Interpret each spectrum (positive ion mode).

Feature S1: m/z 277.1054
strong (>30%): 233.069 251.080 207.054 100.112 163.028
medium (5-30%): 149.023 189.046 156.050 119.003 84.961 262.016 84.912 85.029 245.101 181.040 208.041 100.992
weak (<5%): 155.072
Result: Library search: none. No formula scored well. Low-mass fragments fit 100.112 C6H14N+, 85.029 C4H5O2+. RT 0.6 min.

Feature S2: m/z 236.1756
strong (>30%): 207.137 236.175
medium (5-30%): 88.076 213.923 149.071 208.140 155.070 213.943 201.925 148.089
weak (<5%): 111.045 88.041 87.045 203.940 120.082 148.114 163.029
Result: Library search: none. Candidate ion formulas, none certain: C13H22N3O+ (score 0.16, explains 45%). Low-mass fragments fit 88.076 C4H10NO+. RT 0.6 min.

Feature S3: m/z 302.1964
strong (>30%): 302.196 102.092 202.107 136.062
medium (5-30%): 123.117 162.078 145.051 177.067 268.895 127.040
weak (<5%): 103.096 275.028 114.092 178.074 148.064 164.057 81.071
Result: Ion C15H28NO5+, likely [M+H]+ of C15H27NO5; structure open. This scan alone may not settle the call. RT 0.6 min.
Peak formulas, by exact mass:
  302.196 C15H28NO5+ precursor
  202.107 C9H16NO4+ loss of C6H12O
  136.062 C4H10NO4+ loss of C11H18O
  127.040 C6H7O3+ loss of C9H21NO2
  123.117 C9H15+ loss of C6H13NO5
  114.092 C6H12NO+ loss of C9H16O4
  102.092 C5H12NO+
  81.071 C6H9+
Chance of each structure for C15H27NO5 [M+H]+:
  CC1(C)CC(O)CC(C)(C)N1CCOC(=O)CCC(=O)O, p=42%
  not listed, p=58%

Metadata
Source: Homo sapiens
Acquired on: Q Exactive
Study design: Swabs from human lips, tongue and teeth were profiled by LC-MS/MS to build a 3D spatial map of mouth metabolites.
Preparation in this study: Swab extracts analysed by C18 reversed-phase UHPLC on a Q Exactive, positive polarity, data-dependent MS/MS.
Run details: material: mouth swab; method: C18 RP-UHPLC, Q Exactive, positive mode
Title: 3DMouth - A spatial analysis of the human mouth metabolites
